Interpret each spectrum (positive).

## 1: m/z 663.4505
184.073[8]
209.123[5]
254.131[6]
300.278[5]
327.082[10]
367.324[5]
383.142[21] C22H24O4P+
384.143[6]
425.414[4] C31H53+
439.207[36] C26H32O4P+
440.204[11]
495.266[63] C30H40O4P+ (C12H24 lost)
496.263[18]
524.484[5]
551.332[40] C34H48O4P+ (C8H16 lost)
552.331[22]
553.333[5]
600.565[13]
607.394[33] C38H56O4P+ (C4H8 lost)
608.402[12]
609.397[10]
660.439[4]
660.487[17]
661.310[8]
661.450[7]
661.496[12]
661.543[19]
663.450[100] precursor
Assignment: Ion C42H64O4P+, likely [M+H]+ of C42H63O4P; structure open. This scan alone may not settle the call. RT 677 s.
Ranked candidates for C42H63O4P [M+H]+: Tris(2,4-di-tert-butylphenyl)phosphate, CC(C)(C)c1ccc(OP(=O)(Oc2ccc(C(C)(C)C)cc2C(C)(C)C)Oc2ccc(C(C)(C)C)cc2C(C)(C)C)c(C(C)(C)C)c1 26%; tris(2,6-ditert-butylphenyl) phosphate, CC(C)(C)c1cccc(C(C)(C)C)c1OP(=O)(Oc1c(C(C)(C)C)cccc1C(C)(C)C)Oc1c(C(C)(C)C)cccc1C(C)(C)C 5%; tris(2,5-ditert-butylphenyl) phosphate, CC(C)(C)c1ccc(C(C)(C)C)c(OP(=O)(Oc2cc(C(C)(C)C)ccc2C(C)(C)C)Oc2cc(C(C)(C)C)ccc2C(C)(C)C)c1 3%; none of these 66%

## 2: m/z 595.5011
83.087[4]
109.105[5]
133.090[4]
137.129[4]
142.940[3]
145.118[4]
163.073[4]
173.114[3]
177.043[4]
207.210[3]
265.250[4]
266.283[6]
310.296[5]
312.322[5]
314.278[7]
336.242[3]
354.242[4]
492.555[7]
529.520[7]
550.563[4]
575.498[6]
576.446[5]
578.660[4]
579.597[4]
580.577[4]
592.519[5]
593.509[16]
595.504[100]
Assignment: Losses from the precursor: HF to 575.498. By mass alone: 83.087 C6H11+. RT 768 s.

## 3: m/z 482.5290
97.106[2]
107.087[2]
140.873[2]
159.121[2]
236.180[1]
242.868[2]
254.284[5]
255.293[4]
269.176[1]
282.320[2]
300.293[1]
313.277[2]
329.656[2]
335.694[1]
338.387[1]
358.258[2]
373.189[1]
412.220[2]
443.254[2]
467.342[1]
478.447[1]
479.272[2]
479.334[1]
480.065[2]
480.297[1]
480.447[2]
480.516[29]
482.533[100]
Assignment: Formula candidates: C32H68NO+ (34% of fragment height). By mass alone: 107.087 C8H11+. RT 662 s.

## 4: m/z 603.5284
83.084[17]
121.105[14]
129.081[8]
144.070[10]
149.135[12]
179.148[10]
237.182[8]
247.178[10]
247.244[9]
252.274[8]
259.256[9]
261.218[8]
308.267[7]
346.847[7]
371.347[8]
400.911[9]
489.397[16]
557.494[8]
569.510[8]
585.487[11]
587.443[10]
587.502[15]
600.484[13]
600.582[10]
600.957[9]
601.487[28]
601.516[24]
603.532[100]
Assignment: By mass alone: 83.084 C6H11+. RT 754 s.

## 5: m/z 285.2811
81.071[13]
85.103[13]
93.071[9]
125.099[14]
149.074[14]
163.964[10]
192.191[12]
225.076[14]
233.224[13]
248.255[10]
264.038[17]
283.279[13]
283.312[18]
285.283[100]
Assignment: Tentative composition C18H37O2+. This scan alone may not settle the call. RT 675 s.

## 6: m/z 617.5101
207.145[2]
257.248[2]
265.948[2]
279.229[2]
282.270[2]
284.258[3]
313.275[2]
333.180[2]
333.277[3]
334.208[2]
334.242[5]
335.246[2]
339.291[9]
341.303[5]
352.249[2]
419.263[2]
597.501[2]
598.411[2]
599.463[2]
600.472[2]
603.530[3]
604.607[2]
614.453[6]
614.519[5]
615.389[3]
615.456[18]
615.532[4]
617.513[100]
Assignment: Losses from the precursor: HF to 597.501. RT 629 s.

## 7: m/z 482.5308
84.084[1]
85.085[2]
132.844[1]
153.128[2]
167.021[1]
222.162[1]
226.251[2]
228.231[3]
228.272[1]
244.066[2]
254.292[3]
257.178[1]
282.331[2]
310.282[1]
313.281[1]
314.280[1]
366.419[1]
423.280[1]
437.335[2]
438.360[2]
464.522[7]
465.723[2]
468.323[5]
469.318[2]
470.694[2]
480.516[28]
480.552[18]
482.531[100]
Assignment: Reads as inorganic or metal-containing ion. This scan alone may not settle the call. RT 729 s.

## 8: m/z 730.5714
135.119[12] C10H15+
184.074[32]
189.094[5] C12H13O2+
261.154[6]
307.299[9] C21H39O+
339.293[100]
340.295[14]
341.311[8]
345.198[6]
367.322[15] C23H43O3+
392.301[24]
393.304[7]
424.232[5]
587.518[10] C35H72O4P+ (C6H9NO3 lost)
589.564[11] C39H73O3+ (C2H8NO4P lost)
590.548[6]
592.560[9]
630.518[6]
664.421[5]
686.440[15]
687.453[5]
710.660[5]
726.596[6]
727.548[12]
727.605[7]
727.638[7]
728.545[11]
730.576[54] precursor
Assignment: Tentative composition C41H81NO7P+. This scan alone may not settle the call. RT 789 s.

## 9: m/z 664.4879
95.084[6]
134.028[6]
135.110[6]
264.273[6]
268.260[6]
269.268[9]
299.260[6] C18H35O3+
300.292[10] C18H38NO2+
339.295[8]
347.307[6]
349.258[10]
403.263[6] C21H40O5P+
421.268[23]
430.270[6]
523.472[100] C33H63O4+ (C2H8NO4P lost)
524.480[27]
531.522[6]
566.424[6] C29H61NO7P+ (C6H10O lost)
600.573[21]
629.576[6]
644.019[6]
646.620[8]
649.631[7]
661.457[16]
661.538[27]
662.453[16]
662.545[23]
664.495[66] precursor
Assignment: Likely the lipid PE 30:0 (C35H70NO8P, [M+H]+). This scan alone may not settle the call. RT 774 s.

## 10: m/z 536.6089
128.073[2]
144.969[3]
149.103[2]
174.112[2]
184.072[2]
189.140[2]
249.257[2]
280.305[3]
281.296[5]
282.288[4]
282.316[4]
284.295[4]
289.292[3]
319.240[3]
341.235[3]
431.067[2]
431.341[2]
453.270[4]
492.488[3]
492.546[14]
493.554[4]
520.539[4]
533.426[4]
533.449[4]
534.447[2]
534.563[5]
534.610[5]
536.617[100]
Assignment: Not annotated. RT 741 s.

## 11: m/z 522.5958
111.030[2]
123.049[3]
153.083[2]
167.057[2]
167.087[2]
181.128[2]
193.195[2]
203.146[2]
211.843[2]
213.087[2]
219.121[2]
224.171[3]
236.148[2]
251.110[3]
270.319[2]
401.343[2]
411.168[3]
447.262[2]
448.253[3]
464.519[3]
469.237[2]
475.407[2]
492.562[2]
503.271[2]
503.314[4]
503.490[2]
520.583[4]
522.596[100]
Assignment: Tentative composition C36H76N+. This scan alone may not settle the call. RT 705 s.

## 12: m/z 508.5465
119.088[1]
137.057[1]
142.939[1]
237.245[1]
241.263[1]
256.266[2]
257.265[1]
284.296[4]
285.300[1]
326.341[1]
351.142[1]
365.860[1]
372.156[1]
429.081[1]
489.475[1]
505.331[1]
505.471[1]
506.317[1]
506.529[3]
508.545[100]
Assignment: Tentatively N-hexadecyloctadecanamide, CCCCCCCCCCCCCCCCCC(=O)NCCCCCCCCCCCCCCCC or a related isomer (C34H69NO, [M+H]+). RT 784 s.

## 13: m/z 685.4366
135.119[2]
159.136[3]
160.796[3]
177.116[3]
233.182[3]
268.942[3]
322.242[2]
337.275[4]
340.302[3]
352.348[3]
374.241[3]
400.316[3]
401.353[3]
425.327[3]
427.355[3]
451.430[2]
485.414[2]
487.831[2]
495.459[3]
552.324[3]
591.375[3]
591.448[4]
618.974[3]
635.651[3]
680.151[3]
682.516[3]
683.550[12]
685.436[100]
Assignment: Tentative composition C42H63NaO4P+. Another ion of the same compound would help confirm this. RT 746 s.

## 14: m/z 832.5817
86.095[3] C5H12N+
146.984[24]
184.076[34]
341.315[3]
443.255[2]
471.381[2]
489.233[3]
495.247[2]
577.525[2]
578.522[3]
627.541[4]
628.526[2]
629.544[4]
647.513[2]
649.514[31]
650.522[14]
650.576[4]
651.533[5]
653.530[2]
773.513[21] C43H75NaO8P+ (C3H9N lost)
774.516[12]
775.511[5]
808.002[2]
828.639[2]
829.538[5]
829.677[2]
830.579[5]
832.581[100] precursor
Assignment: Tentative composition C46H84NNaO8P+. RT 628 s.

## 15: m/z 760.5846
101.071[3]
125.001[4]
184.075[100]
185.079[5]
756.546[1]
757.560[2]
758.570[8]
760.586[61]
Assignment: Tentative composition C42H83NO8P+. This scan alone may not settle the call. RT 688 s.

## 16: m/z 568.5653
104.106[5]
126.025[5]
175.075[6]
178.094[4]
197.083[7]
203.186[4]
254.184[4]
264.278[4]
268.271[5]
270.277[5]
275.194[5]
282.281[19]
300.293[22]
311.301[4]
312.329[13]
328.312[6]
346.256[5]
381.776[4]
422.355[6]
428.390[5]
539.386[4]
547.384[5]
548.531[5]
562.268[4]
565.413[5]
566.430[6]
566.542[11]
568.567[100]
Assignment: Tentative composition C36H74NO3+. This scan alone may not settle the call. RT 663 s.

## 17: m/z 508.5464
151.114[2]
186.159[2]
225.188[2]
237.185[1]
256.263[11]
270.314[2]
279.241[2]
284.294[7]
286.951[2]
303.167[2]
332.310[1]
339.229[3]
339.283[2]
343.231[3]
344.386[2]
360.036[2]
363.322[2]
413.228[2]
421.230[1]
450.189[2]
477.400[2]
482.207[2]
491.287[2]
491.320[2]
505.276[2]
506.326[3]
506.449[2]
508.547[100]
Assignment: Tentative composition C34H70NO+. RT 645 s.

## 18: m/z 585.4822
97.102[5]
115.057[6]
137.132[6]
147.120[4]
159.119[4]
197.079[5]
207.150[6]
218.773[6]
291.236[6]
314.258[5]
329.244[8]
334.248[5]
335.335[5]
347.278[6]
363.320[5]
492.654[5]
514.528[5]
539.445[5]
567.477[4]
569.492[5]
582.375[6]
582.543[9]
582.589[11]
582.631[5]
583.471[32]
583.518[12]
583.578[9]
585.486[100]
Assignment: Tentative composition C36H66NaO4+. Another ion of the same compound would help confirm this. RT 784 s.

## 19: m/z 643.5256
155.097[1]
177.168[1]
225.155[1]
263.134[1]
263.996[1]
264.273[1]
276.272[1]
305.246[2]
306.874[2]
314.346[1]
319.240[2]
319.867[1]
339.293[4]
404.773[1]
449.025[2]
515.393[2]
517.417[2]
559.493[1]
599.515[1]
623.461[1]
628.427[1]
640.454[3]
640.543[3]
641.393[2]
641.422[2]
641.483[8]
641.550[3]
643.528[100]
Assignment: Tentative composition C41H71O5+. This scan alone may not settle the call. RT 624 s.

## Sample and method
Sample origin: Mus musculus
Acquired on: maXis
Preparation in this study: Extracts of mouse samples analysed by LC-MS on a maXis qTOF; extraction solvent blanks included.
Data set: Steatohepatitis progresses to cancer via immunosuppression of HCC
